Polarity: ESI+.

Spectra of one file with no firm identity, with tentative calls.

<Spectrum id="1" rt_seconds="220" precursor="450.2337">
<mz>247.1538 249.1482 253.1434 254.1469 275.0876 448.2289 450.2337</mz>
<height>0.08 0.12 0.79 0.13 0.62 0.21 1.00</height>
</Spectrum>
Ion formula C20H36NO10+; adduct and structure open. A better scan would help confirm this.

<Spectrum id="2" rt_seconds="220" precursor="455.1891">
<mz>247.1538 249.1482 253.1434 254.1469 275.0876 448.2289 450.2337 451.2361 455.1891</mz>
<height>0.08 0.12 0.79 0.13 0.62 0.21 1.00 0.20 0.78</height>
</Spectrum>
Ion formula C20H32NaO10+; adduct and structure open. Another ion of the same compound would help confirm this.

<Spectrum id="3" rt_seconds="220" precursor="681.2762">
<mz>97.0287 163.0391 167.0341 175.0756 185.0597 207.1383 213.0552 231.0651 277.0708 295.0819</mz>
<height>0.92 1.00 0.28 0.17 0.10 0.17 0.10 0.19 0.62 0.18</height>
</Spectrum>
Best ion formula, uncertain: C33H45O15+. Another ion of the same compound would help confirm this.
Assigned peaks: 295.0819 C14H15O7+; 277.0708 C14H13O6+; 231.0651 C13H11O4+; 213.0552 C13H9O3+; 207.1383 C13H19O2+; 185.0597 C12H9O2+; 175.0756 C11H11O2+; 167.0341 C8H7O4+; 163.0391 C9H7O3+; 97.0287 C5H5O2+
